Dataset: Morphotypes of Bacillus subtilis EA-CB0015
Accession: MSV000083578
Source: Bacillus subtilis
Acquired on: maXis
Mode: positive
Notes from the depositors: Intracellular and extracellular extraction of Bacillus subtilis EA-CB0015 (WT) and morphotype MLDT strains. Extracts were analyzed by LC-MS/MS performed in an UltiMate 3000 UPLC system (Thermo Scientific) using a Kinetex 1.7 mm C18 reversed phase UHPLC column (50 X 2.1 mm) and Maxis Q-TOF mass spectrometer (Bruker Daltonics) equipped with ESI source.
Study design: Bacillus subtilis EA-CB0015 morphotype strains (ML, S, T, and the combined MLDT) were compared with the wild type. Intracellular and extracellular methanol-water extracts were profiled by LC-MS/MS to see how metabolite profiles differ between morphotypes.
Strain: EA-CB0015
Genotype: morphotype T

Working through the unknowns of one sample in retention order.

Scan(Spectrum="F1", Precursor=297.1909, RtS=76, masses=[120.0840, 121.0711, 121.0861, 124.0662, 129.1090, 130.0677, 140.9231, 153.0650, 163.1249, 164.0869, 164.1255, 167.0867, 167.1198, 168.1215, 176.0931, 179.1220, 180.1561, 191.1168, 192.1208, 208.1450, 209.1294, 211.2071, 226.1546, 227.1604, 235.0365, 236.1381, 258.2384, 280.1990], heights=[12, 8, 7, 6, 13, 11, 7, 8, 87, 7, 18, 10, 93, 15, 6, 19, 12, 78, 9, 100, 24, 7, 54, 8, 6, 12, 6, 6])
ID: Best ion formula, uncertain: C14H25N4O3+. This scan alone may not settle the call. Estimated probability 0.79.
Peak formulas, by exact mass: 121.0861: C5H13O3+; 153.0650: C7H9N2O2+; 163.1249: C10H15N2+; 167.1198: C9H15N2O+; 191.1168: C11H15N2O+; 208.1450: C11H18N3O+ loss of C3H7NO2; 209.1294: C11H17N2O2+ loss of C3H8N2O; 226.1546: C11H20N3O2+ loss of C3H5NO; 236.1381: C12H18N3O2+ loss of C2H7NO

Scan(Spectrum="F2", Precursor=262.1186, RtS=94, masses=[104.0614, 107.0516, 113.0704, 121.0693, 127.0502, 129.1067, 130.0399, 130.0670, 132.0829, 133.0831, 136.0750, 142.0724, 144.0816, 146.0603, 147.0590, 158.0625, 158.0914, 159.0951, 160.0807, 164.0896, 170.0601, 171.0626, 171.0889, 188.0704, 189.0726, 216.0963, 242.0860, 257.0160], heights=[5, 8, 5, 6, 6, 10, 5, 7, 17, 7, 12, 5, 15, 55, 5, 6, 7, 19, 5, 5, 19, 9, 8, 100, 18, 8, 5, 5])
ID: [M+H]+ of C13H15N3O3; a weak lead is Glycyl-tryptophan, NCC(=O)NC(Cc1c[nH]c2ccccc12)C(=O)O or something close to it. Likely class: Carboxylic acids and derivatives. Estimated probability 0.66.
Chance of each structure for C13H15N3O3 [M+H]+: Glycyl-tryptophan, NCC(=O)NC(Cc1c[nH]c2ccccc12)C(=O)O (0.66); none of these (0.34)
Peak formulas, by exact mass: 113.0704: C5H9N2O+; 127.0502: C5H7N2O2+; 130.0399: C7H4N3+; 130.0670: C9H8N+; 136.0750: C8H10NO+; 144.0816: C10H10N+; 146.0603: C9H8NO+; 158.0914: C6H12N3O2+; 170.0601: C11H8NO+ loss of C2H8N2O2; 188.0704: C11H10NO2+ loss of C2H6N2O

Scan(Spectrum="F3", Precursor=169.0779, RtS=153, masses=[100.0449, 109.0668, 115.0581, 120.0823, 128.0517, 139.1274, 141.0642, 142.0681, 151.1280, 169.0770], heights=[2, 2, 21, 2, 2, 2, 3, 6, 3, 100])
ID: Mass differences fit HCN to 142.0681. Formula candidates: C8H13N2S+, score 0.25. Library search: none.

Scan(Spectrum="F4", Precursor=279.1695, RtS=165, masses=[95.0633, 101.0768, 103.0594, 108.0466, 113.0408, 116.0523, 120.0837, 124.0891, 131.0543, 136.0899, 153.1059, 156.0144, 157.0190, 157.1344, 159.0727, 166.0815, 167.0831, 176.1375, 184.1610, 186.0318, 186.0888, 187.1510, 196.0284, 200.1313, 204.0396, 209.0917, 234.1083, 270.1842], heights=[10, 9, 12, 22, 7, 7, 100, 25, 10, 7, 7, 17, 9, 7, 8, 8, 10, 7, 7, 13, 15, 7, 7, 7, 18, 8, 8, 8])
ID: Best ion formula, uncertain: C15H23N2O3+. Some main peaks are unassigned, so the spectrum may be mixed.

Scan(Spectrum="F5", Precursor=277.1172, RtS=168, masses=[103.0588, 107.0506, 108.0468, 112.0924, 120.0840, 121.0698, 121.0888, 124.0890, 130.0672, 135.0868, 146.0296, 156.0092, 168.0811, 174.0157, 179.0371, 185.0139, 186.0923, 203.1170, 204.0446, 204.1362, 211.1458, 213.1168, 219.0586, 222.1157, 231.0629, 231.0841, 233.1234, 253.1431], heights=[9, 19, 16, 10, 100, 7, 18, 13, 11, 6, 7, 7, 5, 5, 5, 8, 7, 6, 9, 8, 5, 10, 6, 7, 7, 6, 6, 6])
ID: Best ion formula, uncertain: C14H17N2O4+. This scan alone may not settle the call. Some main peaks are unassigned, so the spectrum may be mixed.

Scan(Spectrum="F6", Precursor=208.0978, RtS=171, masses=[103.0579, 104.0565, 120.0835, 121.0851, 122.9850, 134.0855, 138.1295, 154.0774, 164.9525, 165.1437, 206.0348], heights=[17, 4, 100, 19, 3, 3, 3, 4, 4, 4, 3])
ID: Composition C11H14NO3+; not identified further. This scan alone may not settle the call. Some main peaks are unassigned, so the spectrum may be mixed.

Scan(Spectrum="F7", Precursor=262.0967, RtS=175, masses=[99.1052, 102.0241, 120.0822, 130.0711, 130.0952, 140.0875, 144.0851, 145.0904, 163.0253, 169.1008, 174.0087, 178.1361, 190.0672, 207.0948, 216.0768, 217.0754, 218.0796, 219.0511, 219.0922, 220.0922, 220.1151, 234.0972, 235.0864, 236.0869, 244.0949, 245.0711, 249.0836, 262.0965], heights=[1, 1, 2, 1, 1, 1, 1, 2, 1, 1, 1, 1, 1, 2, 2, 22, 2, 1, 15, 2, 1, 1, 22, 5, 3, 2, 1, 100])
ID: Ion C16H12N3O+, likely [M+H]+ of C16H11N3O; structure open. This scan alone may not settle the call. Estimated probability 0.74.
Peak formulas, by exact mass: 190.0672: C14H8N+ loss of C2H4N2O; 217.0754: C15H9N2+ loss of CH3NO; 219.0922: C15H11N2+ loss of HNCO; 235.0864: C15H11N2O+ loss of HCN; 245.0711: C16H9N2O+ loss of NH3; 262.0965: C16H12N3O+ precursor

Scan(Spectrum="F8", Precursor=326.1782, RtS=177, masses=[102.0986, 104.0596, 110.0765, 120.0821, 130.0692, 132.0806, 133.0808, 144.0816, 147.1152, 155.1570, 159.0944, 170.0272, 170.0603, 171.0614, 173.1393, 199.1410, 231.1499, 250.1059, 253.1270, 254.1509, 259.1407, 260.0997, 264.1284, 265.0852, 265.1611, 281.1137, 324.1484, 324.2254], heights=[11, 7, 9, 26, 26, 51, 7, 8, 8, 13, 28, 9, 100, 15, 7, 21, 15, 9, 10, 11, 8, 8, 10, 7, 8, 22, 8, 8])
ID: By mass alone: 144.0816 C10H10N+, 120.0821 C8H10N+. Commonly read as 120.0821 (phenylalanine immonium), though other structures fit. No formula scored well. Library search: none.

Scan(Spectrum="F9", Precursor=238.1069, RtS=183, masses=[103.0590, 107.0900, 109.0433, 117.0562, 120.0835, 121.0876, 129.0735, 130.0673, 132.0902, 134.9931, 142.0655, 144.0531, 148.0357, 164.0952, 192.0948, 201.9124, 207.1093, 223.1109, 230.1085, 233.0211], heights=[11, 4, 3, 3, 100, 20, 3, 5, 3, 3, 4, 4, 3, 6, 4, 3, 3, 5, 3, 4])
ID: Composition C12H16NO4+; not identified further. This scan alone may not settle the call. Some main peaks are unassigned, so the spectrum may be mixed.

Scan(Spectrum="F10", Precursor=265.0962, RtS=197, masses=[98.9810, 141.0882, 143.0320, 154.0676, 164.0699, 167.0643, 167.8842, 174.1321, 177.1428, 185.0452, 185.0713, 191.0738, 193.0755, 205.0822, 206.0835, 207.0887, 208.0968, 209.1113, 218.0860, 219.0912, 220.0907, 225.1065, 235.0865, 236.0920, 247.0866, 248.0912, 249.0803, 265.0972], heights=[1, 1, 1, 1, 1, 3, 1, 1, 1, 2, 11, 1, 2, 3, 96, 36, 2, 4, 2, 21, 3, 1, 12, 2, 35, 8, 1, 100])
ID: [M+H]+ of C16H12N2O2, probably Perlolyrine, OCc1ccc(-c2nccc3c2[nH]c2ccccc23)o1. Estimated probability 0.73.
Chance of each structure for C16H12N2O2 [M+H]+: Perlolyrine, OCc1ccc(-c2nccc3c2[nH]c2ccccc23)o1 (0.73); none of these (0.27)
Peak formulas, by exact mass: 185.0713: C11H9N2O+ loss of C5H4O; 219.0912: C15H11N2+ loss of CH2O2; 235.0865: C15H11N2O+ loss of CH2O; 247.0866: C16H11N2O+ loss of H2O; 265.0972: C16H13N2O2+ precursor

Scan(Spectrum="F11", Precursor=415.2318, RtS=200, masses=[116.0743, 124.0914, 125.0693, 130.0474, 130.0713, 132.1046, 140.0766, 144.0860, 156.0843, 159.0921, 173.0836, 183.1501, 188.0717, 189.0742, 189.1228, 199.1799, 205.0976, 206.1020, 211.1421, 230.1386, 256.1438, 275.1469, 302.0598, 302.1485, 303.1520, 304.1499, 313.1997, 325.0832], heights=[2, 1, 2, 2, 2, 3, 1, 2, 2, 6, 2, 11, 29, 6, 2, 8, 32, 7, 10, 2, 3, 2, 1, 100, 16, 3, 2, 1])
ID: [M+H]+ of C22H30N4O4; a weak lead is CCC(C)C(N)C(=O)N1CCCC1C(=O)NC(Cc1c[nH]c2ccccc12)C(=O)O or something close to it. Estimated probability 0.52.
Chance of each structure for C22H30N4O4 [M+H]+: CCC(C)C(N)C(=O)N1CCCC1C(=O)NC(Cc1c[nH]c2ccccc12)C(=O)O (0.24); CC(C)CC(N)C(=O)N1CCCC1C(=O)NC(Cc1c[nH]c2ccccc12)C(=O)O (0.16); none of these (0.60)
Peak formulas, by exact mass: 159.0921: C10H11N2+; 183.1501: C10H19N2O+; 188.0717: C11H10NO2+; 199.1799: C11H23N2O+; 205.0976: C11H13N2O2+; 211.1421: C6H19N4O4+; 302.1485: C16H20N3O3+

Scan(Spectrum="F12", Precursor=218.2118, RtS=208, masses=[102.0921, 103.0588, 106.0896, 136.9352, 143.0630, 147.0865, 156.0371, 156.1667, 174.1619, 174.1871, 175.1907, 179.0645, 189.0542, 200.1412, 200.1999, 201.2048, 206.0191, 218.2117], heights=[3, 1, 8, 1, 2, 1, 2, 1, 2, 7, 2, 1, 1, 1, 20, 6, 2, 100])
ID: Ion C12H28NO2+, likely [M+H]+ of C12H27NO2; structure open. Likely class: Organonitrogen compounds. Estimated probability 0.81.
Chance of each structure for C12H27NO2 [M+H]+: 2-[2-hydroxyethyl(octyl)amino]ethanol, CCCCCCCCN(CCO)CCO (0.43); none of these (0.57)
Peak formulas, by exact mass: 102.0921: C5H12NO+; 174.1871: C10H24NO+ loss of C2H4O; 200.1999: C12H26NO+ loss of H2O; 218.2117: C12H28NO2+ precursor

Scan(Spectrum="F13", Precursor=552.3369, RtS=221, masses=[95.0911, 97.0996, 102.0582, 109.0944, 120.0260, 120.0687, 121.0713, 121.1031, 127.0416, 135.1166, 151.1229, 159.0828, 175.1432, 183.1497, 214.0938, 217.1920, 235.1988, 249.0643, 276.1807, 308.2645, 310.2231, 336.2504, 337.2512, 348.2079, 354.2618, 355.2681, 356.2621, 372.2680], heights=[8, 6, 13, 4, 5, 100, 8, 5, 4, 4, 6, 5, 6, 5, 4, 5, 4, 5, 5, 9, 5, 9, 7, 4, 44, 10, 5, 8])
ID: Best ion formula, uncertain: C26H50NO11+. This scan alone may not settle the call. Some main peaks are unassigned, so the spectrum may be mixed.

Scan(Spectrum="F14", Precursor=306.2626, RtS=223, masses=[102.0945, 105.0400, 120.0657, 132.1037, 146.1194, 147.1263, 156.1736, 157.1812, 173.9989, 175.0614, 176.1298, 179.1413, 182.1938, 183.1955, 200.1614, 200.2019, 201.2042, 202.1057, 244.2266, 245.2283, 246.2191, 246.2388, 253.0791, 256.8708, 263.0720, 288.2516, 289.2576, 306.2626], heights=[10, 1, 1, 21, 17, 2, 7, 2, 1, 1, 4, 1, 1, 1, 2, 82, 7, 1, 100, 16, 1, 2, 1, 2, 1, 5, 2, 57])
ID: Tentatively 2-[2-[2-(2-hydroxyethoxy)ethyl-octylamino]ethoxy]ethanol, CCCCCCCCN(CCOCCO)CCOCCO (C16H35NO4, [M+H]+). Estimated probability 0.67.
Chance of each structure for C16H35NO4 [M+H]+: 2-[2-[2-(2-hydroxyethoxy)ethyl-octylamino]ethoxy]ethanol, CCCCCCCCN(CCOCCO)CCOCCO (0.67); none of these (0.33)
Peak formulas, by exact mass: 132.1037: C6H14NO2+; 146.1194: C7H16NO2+; 200.2019: C12H26NO+; 244.2266: C14H30NO2+ loss of C2H6O2; 288.2516: C16H34NO3+ loss of H2O; 306.2626: C16H36NO4+ precursor

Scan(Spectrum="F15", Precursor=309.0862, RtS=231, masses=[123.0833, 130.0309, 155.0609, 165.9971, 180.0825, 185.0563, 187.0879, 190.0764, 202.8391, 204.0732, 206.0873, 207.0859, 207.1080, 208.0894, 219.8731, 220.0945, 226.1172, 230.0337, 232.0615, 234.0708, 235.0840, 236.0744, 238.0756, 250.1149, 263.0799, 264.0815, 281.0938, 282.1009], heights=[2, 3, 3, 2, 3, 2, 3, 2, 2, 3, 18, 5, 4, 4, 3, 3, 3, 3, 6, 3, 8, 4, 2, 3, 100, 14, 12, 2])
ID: [M+H]+ of C17H12N2O4, probably Flazin, O=C(O)c1cc2c([nH]c3ccccc32)c(-c2ccc(CO)o2)n1. Estimated probability 0.78.
Chance of each structure for C17H12N2O4 [M+H]+: Flazin, O=C(O)c1cc2c([nH]c3ccccc32)c(-c2ccc(CO)o2)n1 (0.78); none of these (0.22)
Peak formulas, by exact mass: 232.0615: C12H10NO4+ loss of C5H3N; 263.0799: C16H11N2O2+ loss of CH2O2; 281.0938: C16H13N2O3+ loss of CO

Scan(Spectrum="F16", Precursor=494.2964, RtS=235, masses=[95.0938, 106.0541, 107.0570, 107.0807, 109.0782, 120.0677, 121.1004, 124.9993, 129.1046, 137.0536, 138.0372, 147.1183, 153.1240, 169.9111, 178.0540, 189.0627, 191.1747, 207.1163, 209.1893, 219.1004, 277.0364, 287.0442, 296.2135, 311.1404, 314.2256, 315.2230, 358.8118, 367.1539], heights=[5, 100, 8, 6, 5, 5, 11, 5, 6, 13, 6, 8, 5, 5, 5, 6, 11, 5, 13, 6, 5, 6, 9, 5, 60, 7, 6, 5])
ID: Best ion formula, uncertain: C23H44NO10+. This scan alone may not settle the call. Some main peaks are unassigned, so the spectrum may be mixed.

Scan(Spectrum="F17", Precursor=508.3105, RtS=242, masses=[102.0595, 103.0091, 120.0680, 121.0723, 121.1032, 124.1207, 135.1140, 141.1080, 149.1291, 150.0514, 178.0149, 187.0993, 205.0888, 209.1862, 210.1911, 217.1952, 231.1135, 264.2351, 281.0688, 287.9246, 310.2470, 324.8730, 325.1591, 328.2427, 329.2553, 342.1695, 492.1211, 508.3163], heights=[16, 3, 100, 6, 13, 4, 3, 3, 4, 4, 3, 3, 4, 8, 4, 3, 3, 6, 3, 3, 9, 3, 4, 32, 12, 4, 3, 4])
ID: Best ion formula, uncertain: C24H46NO10+. This scan alone may not settle the call. Some main peaks are unassigned, so the spectrum may be mixed.

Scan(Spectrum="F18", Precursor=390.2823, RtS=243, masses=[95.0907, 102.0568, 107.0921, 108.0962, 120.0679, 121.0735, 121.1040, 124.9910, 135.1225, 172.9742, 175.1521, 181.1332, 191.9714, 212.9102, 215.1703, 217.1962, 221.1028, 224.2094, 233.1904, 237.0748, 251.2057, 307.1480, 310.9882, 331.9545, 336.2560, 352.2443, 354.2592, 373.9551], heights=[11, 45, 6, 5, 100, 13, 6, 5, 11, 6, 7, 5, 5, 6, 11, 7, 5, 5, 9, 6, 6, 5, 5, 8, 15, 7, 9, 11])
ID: Composition C20H40NO6+; not identified further. This scan alone may not settle the call. Some main peaks are unassigned, so the spectrum may be mixed.

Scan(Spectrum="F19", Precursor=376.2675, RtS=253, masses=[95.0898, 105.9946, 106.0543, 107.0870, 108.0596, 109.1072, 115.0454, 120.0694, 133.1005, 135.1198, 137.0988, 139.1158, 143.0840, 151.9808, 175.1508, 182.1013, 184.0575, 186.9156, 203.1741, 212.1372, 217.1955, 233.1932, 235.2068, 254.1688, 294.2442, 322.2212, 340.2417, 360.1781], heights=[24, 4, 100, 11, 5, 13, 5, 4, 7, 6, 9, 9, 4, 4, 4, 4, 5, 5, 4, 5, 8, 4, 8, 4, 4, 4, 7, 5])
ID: Composition C19H38NO6+; not identified further. This scan alone may not settle the call. Some main peaks are unassigned, so the spectrum may be mixed.
